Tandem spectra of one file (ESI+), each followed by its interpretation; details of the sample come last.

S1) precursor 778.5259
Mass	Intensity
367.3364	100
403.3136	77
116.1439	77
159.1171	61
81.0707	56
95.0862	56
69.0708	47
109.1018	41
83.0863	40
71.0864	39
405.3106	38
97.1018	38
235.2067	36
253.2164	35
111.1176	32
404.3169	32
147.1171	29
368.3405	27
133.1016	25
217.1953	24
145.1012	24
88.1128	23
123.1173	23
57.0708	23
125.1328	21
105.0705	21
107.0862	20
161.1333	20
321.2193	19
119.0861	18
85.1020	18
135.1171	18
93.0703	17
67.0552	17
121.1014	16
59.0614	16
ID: Low-mass fragments fit 161.1333 C12H17+, 133.1016 C10H13+, 125.1328 C9H17+, 123.1173 C9H15+, 121.1014 C9H13+, 119.0861 C9H11+, 116.1439 C7H18N+, 111.1176 C8H15+, 109.1018 C8H13+, 107.0862 C8H11+, 105.0705 C8H9+, 97.1018 C7H13+, 95.0862 C7H11+, 93.0703 C7H9+, 88.1128 C5H14N+, 85.1020 C6H13+, 83.0863 C6H11+, 81.0707 C6H9+, 71.0864 C5H11+, 69.0708 C5H9+, 67.0552 C5H7+, 59.0614 C2H7N2+, 57.0708 C4H9+. Formula: undetermined. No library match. Eluted at 16.1 min.

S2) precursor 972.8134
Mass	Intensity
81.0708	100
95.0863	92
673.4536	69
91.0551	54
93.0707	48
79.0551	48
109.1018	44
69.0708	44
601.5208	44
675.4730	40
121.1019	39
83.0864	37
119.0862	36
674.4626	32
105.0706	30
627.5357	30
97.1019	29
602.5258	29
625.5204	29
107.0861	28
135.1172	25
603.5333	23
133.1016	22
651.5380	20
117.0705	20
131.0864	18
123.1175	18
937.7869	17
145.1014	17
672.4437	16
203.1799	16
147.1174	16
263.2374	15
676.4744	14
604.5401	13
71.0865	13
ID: Ion formula probably C58H111NNaO8+. Another ion of the same compound would help confirm this. Eluted at 16.1 min.
Annotated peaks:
- 627.5357 C39H72NaO4+
- 625.5204 C39H70NaO4+
- 603.5333 C37H72NaO4+
- 203.1799 C15H23+
- 147.1174 C11H15+
- 145.1014 C11H13+
- 135.1172 C10H15+
- 133.1016 C10H13+
- 131.0864 C10H11+
- 123.1175 C9H15+
- 121.1019 C9H13+
- 119.0862 C9H11+
- 117.0705 C9H9+
- 109.1018 C8H13+
- 107.0861 C8H11+
- 105.0706 C8H9+
- 97.1019 C7H13+
- 95.0863 C7H11+
- 93.0707 C7H9+
- 91.0551 C7H7+
- 83.0864 C6H11+
- 81.0708 C6H9+
- 79.0551 C6H7+
- 71.0865 C5H11+
- 69.0708 C5H9+

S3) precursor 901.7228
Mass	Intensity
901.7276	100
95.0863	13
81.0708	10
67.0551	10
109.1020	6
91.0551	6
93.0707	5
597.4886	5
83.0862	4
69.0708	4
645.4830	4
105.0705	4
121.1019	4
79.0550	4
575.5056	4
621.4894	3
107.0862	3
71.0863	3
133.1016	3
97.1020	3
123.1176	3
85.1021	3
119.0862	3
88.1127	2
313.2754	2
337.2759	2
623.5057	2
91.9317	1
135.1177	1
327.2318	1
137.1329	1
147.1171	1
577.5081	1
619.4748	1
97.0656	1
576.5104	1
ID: Ion formula probably C57H98NaO6+. Eluted at 16.1 min.
Annotated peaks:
- 901.7276 precursor
- 313.2754 C19H37O3+
- 147.1171 C11H15+
- 137.1329 C10H17+
- 135.1177 C10H15+
- 133.1016 C10H13+
- 123.1176 C9H15+
- 121.1019 C9H13+
- 119.0862 C9H11+
- 109.1020 C8H13+
- 107.0862 C8H11+
- 105.0705 C8H9+
- 97.1020 C7H13+
- 97.0656 C6H9O+
- 95.0863 C7H11+
- 93.0707 C7H9+
- 91.0551 C7H7+
- 85.1021 C6H13+
- 83.0862 C6H11+
- 81.0708 C6H9+
- 79.0550 C6H7+
- 71.0863 C5H11+
- 69.0708 C5H9+
- 67.0551 C5H7+

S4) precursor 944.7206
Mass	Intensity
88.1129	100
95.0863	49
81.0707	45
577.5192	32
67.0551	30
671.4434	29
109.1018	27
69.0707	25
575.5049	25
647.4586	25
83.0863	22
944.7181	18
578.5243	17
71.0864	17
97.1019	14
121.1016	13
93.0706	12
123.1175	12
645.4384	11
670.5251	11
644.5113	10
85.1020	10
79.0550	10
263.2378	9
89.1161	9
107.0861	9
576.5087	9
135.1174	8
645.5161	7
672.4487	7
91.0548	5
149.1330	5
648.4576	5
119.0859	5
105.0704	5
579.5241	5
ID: Low-mass fragments fit 149.1330 C11H17+, 135.1174 C10H15+, 123.1175 C9H15+, 121.1016 C9H13+, 119.0859 C9H11+, 109.1018 C8H13+, 107.0861 C8H11+, 105.0704 C8H9+, 97.1019 C7H13+, 95.0863 C7H11+, 93.0706 C7H9+, 91.0548 C7H7+, 88.1129 C5H14N+, 85.1020 C6H13+, 83.0863 C6H11+, 81.0707 C6H9+, 79.0550 C6H7+, 71.0864 C5H11+, 69.0707 C5H9+, 67.0551 C5H7+. Formula: undetermined. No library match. Eluted at 16.1 min.

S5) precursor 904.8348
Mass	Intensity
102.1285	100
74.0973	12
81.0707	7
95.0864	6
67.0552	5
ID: Ion formula probably C57H110NO6+. Eluted at 16.1 min.
Annotated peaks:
- 95.0864 C7H11+
- 81.0707 C6H9+
- 67.0552 C5H7+

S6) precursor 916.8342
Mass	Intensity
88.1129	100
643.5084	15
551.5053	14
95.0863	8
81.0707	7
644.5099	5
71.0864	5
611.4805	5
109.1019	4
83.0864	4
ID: Low-mass fragments fit 95.0863 C7H11+, 88.1129 C5H14N+, 81.0707 C6H9+. Formula: undetermined. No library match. Eluted at 16.2 min.

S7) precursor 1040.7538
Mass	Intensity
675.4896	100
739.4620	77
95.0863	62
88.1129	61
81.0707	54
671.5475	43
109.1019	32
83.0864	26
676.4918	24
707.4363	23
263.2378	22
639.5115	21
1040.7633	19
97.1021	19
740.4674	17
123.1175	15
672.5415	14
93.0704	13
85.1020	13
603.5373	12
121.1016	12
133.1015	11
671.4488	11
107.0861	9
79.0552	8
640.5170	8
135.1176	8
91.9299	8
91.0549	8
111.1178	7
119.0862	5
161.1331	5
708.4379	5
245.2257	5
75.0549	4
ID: Low-mass fragments fit 135.1176 C10H15+, 133.1015 C10H13+, 123.1175 C9H15+, 121.1016 C9H13+, 119.0862 C9H11+, 111.1178 C8H15+, 109.1019 C8H13+, 107.0861 C8H11+, 97.1021 C7H13+, 95.0863 C7H11+, 93.0704 C7H9+, 91.0549 C7H7+, 88.1129 C5H14N+, 85.1020 C6H13+, 83.0864 C6H11+, 81.0707 C6H9+, 79.0552 C6H7+. Formula: undetermined. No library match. Eluted at 16.1 min.

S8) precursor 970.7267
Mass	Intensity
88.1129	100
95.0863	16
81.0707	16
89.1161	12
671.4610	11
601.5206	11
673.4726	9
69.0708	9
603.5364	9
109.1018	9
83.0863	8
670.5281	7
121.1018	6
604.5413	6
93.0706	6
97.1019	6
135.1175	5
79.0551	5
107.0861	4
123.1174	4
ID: Low-mass fragments fit 135.1175 C10H15+, 121.1018 C9H13+, 109.1018 C8H13+, 97.1019 C7H13+, 95.0863 C7H11+, 93.0706 C7H9+, 88.1129 C5H14N+, 83.0863 C6H11+, 81.0707 C6H9+, 79.0551 C6H7+, 69.0708 C5H9+. Formula: undetermined. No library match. Eluted at 16.1 min.

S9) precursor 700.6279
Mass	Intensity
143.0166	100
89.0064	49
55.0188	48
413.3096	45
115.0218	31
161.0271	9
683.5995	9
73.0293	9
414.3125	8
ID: Ion formula probably C42H86NO4S+. Eluted at 16.0 min.
Possible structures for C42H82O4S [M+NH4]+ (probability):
- CC(C)CCCCCCCCCCCCCCCOC(=O)CCSCCC(=O)OCCCCCCCCCCCCCCCC(C)C, p=20%
- octadecyl 3-(3-octadecoxy-3-oxopropyl)sulfanylpropanoate, CCCCCCCCCCCCCCCCCCOC(=O)CCSCCC(=O)OCCCCCCCCCCCCCCCCCC, p=11%
- CCCCCCCCC(CCCCCCCC)COC(=O)CCSCCC(=O)OCC(CCCCCCCC)CCCCCCCC, p=7%
- not listed, p=62%
Annotated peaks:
- 161.0271 C6H9O3S+
- 143.0166 C6H7O2S+
- 115.0218 C5H7OS+
- 89.0064 C3H5OS+
- 73.0293 C3H5O2+
- 55.0188 C3H3O+

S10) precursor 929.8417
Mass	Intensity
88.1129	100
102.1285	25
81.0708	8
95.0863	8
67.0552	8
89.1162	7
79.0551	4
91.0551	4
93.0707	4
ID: Ion formula probably C59H110NO6+. The selected precursor is its M+1 isotope peak. Eluted at 16.0 min.

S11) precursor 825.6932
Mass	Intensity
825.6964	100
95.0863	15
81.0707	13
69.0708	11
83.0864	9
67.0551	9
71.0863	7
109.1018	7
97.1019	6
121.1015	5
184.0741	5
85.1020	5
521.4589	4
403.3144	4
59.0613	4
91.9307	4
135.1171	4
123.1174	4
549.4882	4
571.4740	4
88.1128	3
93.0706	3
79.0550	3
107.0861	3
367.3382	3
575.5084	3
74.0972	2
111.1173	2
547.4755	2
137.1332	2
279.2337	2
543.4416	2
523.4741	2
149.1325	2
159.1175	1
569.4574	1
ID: Low-mass fragments fit 159.1175 C12H15+, 137.1332 C10H17+, 123.1174 C9H15+, 121.1015 C9H13+, 111.1173 C8H15+, 109.1018 C8H13+, 107.0861 C8H11+, 97.1019 C7H13+, 95.0863 C7H11+, 93.0706 C7H9+, 88.1128 C5H14N+, 85.1020 C6H13+, 83.0864 C6H11+, 81.0707 C6H9+, 79.0550 C6H7+, 74.0972 C4H12N+, 71.0863 C5H11+, 69.0708 C5H9+, 67.0551 C5H7+, 59.0613 C2H7N2+. Formula: undetermined. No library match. Eluted at 16.1 min.

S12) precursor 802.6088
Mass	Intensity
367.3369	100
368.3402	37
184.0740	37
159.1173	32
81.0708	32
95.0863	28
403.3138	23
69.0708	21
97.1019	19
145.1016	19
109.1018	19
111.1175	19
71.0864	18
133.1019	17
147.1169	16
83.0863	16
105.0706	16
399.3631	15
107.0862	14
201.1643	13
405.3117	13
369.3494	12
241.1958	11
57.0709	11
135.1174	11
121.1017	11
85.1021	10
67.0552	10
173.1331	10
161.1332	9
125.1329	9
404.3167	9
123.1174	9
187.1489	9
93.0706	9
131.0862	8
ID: Low-mass fragments fit 161.1332 C12H17+, 145.1016 C11H13+, 135.1174 C10H15+, 133.1019 C10H13+, 131.0862 C10H11+, 125.1329 C9H17+, 123.1174 C9H15+, 121.1017 C9H13+, 111.1175 C8H15+, 109.1018 C8H13+, 107.0862 C8H11+, 105.0706 C8H9+, 97.1019 C7H13+, 95.0863 C7H11+, 93.0706 C7H9+, 85.1021 C6H13+, 83.0863 C6H11+, 81.0708 C6H9+, 71.0864 C5H11+, 69.0708 C5H9+, 67.0552 C5H7+, 57.0709 C4H9+. Formula: undetermined. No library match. Eluted at 16.1 min.

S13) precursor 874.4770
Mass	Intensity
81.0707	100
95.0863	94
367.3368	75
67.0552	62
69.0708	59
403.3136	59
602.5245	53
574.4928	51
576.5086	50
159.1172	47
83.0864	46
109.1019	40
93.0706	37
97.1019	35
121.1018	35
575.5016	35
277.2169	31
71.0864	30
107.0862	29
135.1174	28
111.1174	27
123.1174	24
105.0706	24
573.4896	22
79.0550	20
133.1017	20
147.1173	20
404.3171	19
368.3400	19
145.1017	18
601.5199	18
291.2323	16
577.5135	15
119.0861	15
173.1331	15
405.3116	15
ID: Low-mass fragments fit 147.1173 C11H15+, 145.1017 C11H13+, 135.1174 C10H15+, 133.1017 C10H13+, 123.1174 C9H15+, 121.1018 C9H13+, 119.0861 C9H11+, 111.1174 C8H15+, 109.1019 C8H13+, 107.0862 C8H11+, 105.0706 C8H9+, 97.1019 C7H13+, 95.0863 C7H11+, 93.0706 C7H9+, 83.0864 C6H11+, 81.0707 C6H9+, 79.0550 C6H7+, 71.0864 C5H11+, 69.0708 C5H9+, 67.0552 C5H7+. Formula: undetermined. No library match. Eluted at 16.1 min.

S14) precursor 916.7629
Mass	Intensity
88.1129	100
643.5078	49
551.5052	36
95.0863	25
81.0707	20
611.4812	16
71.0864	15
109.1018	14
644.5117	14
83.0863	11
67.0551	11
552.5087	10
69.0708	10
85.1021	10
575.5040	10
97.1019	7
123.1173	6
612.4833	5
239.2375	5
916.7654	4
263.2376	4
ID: Low-mass fragments fit 123.1173 C9H15+, 109.1018 C8H13+, 97.1019 C7H13+, 95.0863 C7H11+, 88.1129 C5H14N+, 85.1021 C6H13+, 83.0863 C6H11+, 81.0707 C6H9+, 71.0864 C5H11+, 69.0708 C5H9+, 67.0551 C5H7+. Formula: undetermined. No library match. Eluted at 16.1 min.

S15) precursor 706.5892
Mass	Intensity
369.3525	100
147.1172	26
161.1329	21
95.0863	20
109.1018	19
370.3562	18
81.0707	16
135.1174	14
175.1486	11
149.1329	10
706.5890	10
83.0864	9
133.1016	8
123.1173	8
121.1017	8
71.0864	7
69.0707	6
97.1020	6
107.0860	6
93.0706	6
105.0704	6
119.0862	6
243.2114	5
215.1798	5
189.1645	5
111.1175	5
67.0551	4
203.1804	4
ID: Low-mass fragments fit 149.1329 C11H17+, 147.1172 C11H15+, 135.1174 C10H15+, 133.1016 C10H13+, 123.1173 C9H15+, 121.1017 C9H13+, 119.0862 C9H11+, 109.1018 C8H13+, 107.0860 C8H11+, 105.0704 C8H9+, 97.1020 C7H13+, 95.0863 C7H11+, 93.0706 C7H9+, 83.0864 C6H11+, 81.0707 C6H9+, 71.0864 C5H11+, 69.0707 C5H9+. Formula: undetermined. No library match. Eluted at 16.1 min.

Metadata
Acquired on: Q-Exactive
Preparation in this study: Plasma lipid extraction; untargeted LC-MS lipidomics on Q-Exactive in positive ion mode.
Run type: pooled QC
Title: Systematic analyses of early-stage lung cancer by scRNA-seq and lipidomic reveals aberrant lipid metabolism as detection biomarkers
